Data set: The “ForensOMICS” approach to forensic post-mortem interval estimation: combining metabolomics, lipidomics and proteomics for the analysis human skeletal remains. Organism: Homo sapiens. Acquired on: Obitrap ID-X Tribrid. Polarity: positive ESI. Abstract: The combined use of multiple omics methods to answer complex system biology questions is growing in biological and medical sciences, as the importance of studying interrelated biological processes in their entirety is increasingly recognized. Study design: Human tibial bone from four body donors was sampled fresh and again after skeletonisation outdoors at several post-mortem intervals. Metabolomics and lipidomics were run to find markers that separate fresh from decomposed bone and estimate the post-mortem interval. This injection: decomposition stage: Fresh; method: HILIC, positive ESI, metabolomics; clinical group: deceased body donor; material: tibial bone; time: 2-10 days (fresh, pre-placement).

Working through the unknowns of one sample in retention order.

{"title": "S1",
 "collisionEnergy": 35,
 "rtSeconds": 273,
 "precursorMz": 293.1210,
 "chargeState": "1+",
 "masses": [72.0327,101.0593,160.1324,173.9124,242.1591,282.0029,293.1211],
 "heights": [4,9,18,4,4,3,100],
 "assignment": ["","C5H9O2+ loss of C6H9N4NaO2","C8H18NO2+ loss of C3N3NaO2","","","","C11H18N4NaO4+ (precursor)"]}
Result: Ion formula probably C11H18N4NaO4+. A better scan would help confirm this. (p = 0.81)

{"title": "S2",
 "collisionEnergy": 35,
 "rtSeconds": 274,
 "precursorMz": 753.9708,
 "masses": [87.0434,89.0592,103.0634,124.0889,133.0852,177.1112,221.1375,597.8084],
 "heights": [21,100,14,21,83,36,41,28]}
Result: Unknown. The spectrum may be mixed.

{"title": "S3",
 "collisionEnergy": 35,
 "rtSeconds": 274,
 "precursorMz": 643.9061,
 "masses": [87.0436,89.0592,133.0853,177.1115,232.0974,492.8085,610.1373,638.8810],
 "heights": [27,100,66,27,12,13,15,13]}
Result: Unassigned. The spectrum may be mixed.

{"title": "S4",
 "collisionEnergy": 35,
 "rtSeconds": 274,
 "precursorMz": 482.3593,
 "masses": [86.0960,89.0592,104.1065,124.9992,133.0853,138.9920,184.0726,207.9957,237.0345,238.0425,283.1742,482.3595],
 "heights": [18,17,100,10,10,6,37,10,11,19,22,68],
 "assignment": ["C5H12N+","","C5H14NO+","C2H6O4P+","","","C5H15NO4P+","","","","","C24H53NO6P+ (precursor)"]}
Result: A weak lead: LPC O-16:0, C24H52NO6P, [M+H]+. A better scan would help confirm this. (p = 0.65)

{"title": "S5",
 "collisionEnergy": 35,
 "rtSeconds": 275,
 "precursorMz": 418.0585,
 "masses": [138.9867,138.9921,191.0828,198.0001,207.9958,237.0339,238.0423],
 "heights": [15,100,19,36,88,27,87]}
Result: Likely metal adduct ion. (p = 0.74)

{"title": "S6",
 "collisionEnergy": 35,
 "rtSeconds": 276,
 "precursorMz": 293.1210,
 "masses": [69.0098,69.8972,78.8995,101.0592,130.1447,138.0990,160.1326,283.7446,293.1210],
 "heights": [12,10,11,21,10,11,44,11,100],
 "assignment": ["","","","C5H9O2+ loss of C6H9N4NaO2","","C5H13N3Na+ loss of C6H5NO4","C8H18NO2+ loss of C3N3NaO2","","C11H18N4NaO4+ (precursor)"]}
Result: Ion formula probably C11H18N4NaO4+. A better scan would help confirm this. (p = 0.81)

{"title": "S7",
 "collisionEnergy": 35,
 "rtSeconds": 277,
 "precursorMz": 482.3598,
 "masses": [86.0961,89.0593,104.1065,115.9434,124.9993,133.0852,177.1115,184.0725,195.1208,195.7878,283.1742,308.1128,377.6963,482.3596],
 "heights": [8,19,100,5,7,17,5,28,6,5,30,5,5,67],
 "assignment": ["C5H12N+","","C5H14NO+","","C2H6O4P+","","","C5H15NO4P+","","","","","","C24H53NO6P+ (precursor)"]}
Result: Likely formula C24H52NO6P ([M+H]+, ion C24H53NO6P+). (p = 0.93)

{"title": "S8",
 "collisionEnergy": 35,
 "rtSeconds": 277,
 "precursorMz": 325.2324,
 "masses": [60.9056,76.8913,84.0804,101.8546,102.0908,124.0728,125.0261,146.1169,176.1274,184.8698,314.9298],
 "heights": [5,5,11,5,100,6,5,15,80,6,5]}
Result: Tentative formulas, best first: C14H33N2O6+, score 0.30.

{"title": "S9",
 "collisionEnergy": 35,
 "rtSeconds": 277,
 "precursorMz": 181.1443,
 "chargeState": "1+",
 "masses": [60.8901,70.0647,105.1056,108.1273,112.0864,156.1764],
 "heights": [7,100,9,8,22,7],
 "assignment": ["","C4H8N+ loss of C5H9N3","","","C5H10N3+ loss of C4H7N",""]}
Result: Likely formula C9H16N4 ([M+H]+, ion C9H17N4+). (p = 0.88)

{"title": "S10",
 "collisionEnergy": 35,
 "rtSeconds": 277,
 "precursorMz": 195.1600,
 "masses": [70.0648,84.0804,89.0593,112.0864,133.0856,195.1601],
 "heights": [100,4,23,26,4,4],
 "assignment": ["C4H8N+ loss of C6H11N3","C5H10N+ loss of C5H9N3","","C5H10N3+ loss of C5H9N","","C10H19N4+ (precursor)"]}
Result: Ion formula probably C10H19N4+. (p = 0.78) The spectrum may be mixed.

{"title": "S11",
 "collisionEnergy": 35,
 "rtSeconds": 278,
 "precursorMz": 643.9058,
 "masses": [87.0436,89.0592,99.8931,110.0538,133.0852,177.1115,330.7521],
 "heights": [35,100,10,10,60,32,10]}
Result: No annotation. The spectrum may be mixed.

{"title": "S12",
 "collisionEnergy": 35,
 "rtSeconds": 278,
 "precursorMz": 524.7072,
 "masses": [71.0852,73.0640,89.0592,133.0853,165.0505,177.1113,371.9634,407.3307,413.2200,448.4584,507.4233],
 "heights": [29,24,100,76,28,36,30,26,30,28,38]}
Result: Unassigned. The spectrum may be mixed.

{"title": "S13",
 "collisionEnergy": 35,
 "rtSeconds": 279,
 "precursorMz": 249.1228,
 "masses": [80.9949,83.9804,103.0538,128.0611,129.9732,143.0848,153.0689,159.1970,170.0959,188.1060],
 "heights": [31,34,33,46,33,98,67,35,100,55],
 "assignment": ["","","C8H7+ loss of C5H10N2O3","C10H8+•","","C11H11+ loss of C2H6N2O3","C12H9+ loss of CH8N2O3","","C12H12N+ loss of CH5NO3","C12H14NO+ loss of CH3NO2"]}
Result: Likely formula C13H16N2O3 ([M+H]+, ion C13H17N2O3+). (p = 0.72)

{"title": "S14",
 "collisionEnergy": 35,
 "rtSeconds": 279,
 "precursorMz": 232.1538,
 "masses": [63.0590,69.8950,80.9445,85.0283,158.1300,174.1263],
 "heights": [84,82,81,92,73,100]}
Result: Ion formula probably C11H22NO4+.

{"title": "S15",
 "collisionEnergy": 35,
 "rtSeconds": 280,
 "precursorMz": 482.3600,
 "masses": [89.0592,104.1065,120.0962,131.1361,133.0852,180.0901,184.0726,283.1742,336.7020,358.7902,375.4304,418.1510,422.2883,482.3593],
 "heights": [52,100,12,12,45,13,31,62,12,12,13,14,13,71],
 "assignment": ["","C5H14NO+","","","","","C5H15NO4P+","","","","","","","C24H53NO6P+ (precursor)"]}
Result: A weak lead: LPC O-16:0, C24H52NO6P, [M+H]+. A better scan would help confirm this. (p = 0.65) The spectrum may be mixed.
